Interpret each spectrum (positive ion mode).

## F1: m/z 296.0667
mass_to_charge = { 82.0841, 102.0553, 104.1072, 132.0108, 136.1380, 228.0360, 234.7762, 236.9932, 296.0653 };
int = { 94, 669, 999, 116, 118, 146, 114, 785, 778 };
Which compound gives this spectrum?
[M+K]+ of C8H20NO6P, probably Glycero-3-phosphocholine, C[N+](C)(C)CCOP(=O)([O-])OCC(O)CO. Class: Glycerophospholipids. Another ion of the same compound would help confirm this.
Peak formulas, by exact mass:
  102.0553 = C4H8NO2+
  104.1072 = C5H14NO+ choline
  236.9932 = C5H11KO6P+
  296.0653 = precursor

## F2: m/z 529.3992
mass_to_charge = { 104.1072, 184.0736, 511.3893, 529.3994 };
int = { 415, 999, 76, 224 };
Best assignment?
Tentative formulas, best first: C25H58N2O7P+, score 0.59; C32H53N2O4+, score 0.32; C30H54N2NaO4+, score 0.09. If C25H58N2O7P+: fragments: 511.3893 C25H56N2O6P+, 184.0736 C5H15NO4P+, 104.1072 C5H14NO+.

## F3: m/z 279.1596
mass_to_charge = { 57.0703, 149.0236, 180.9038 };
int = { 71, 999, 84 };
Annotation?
Tentatively Dibutyl phthalate, CCCCOC(=O)c1ccccc1C(=O)OCCCC or a related isomer (C16H22O4, [M+H]+).
Peak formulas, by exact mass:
  57.0703 = C4H9+
  149.0236 = C8H5O3+
Chance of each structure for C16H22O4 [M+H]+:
  Dibutyl phthalate, CCCCOC(=O)c1ccccc1C(=O)OCCCC, p=0.67
  Diisobutyl phthalate, CC(C)COC(=O)c1ccccc1C(=O)OCC(C)C, p=0.09
  not listed, p=0.24

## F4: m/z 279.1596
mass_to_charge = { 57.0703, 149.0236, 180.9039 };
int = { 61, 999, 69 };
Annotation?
Tentatively Dibutyl phthalate, CCCCOC(=O)c1ccccc1C(=O)OCCCC or a related isomer (C16H22O4, [M+H]+). Class: Benzene and substituted derivatives.
Peak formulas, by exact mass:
  57.0703 = C4H9+
  149.0236 = C8H5O3+
Chance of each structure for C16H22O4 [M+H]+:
  Dibutyl phthalate, CCCCOC(=O)c1ccccc1C(=O)OCCCC, p=0.67
  Diisobutyl phthalate, CC(C)COC(=O)c1ccccc1C(=O)OCC(C)C, p=0.09
  not listed, p=0.24

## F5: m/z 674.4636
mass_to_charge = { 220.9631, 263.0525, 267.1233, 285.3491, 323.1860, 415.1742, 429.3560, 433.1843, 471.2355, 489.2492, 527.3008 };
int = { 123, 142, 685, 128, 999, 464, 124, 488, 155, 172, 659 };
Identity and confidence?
Best ion formula, uncertain: C39H64NO8+.
Peak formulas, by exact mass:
  267.1233 = C14H19O5+
  323.1860 = C18H27O5+
  429.3560 = C25H49O5+
  433.1843 = C23H29O8+
  489.2492 = C27H37O8+
Chance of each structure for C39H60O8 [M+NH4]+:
  CC(C)(C)c1cc(CCC(=O)OCC(CO)(CO)COC(=O)CCc2cc(C(C)(C)C)c(O)c(C(C)(C)C)c2)cc(C(C)(C)C)c1O, p=0.47
  not listed, p=0.53

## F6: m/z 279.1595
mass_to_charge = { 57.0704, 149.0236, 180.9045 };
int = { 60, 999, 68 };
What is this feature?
Tentatively Dibutyl phthalate, CCCCOC(=O)c1ccccc1C(=O)OCCCC or a related isomer (C16H22O4, [M+H]+). Class: Benzene and substituted derivatives.
Peak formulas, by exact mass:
  57.0704 = C4H9+
  149.0236 = C8H5O3+
Chance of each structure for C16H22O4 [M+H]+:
  Dibutyl phthalate, CCCCOC(=O)c1ccccc1C(=O)OCCCC, p=0.67
  Diisobutyl phthalate, CC(C)COC(=O)c1ccccc1C(=O)OCC(C)C, p=0.09
  not listed, p=0.24

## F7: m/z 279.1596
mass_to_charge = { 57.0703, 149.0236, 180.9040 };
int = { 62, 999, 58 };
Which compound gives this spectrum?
Tentatively Dibutyl phthalate, CCCCOC(=O)c1ccccc1C(=O)OCCCC or a related isomer (C16H22O4, [M+H]+). Class: Benzene and substituted derivatives.
Peak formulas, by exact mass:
  57.0703 = C4H9+
  149.0236 = C8H5O3+
Chance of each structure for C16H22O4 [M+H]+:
  Dibutyl phthalate, CCCCOC(=O)c1ccccc1C(=O)OCCCC, p=0.67
  Diisobutyl phthalate, CC(C)COC(=O)c1ccccc1C(=O)OCC(C)C, p=0.09
  not listed, p=0.24

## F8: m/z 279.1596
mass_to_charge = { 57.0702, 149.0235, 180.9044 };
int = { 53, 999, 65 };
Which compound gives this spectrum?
[M+H]+ of C16H22O4; best candidate, uncertain: MEHP, CCCCC(CC)COC(=O)c1ccccc1C(=O)O.
Peak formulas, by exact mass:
  57.0702 = C4H9+
  149.0235 = C8H5O3+
Chance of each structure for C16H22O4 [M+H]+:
  MEHP, CCCCC(CC)COC(=O)c1ccccc1C(=O)O, p=0.66
  Octyl hydrogen phthalate, CCCCCCCCOC(=O)c1ccccc1C(=O)O, p=0.04
  not listed, p=0.30

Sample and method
Organism or sample type: Homo sapiens
Mass spectrometer: Thermo Q Exactive Orbitrap
Extract: butanol-methanol (1:1)
Strain: LNCaP AI
Material: LNCaP AI cells
Method: positive polarity, reversed-phase C18
This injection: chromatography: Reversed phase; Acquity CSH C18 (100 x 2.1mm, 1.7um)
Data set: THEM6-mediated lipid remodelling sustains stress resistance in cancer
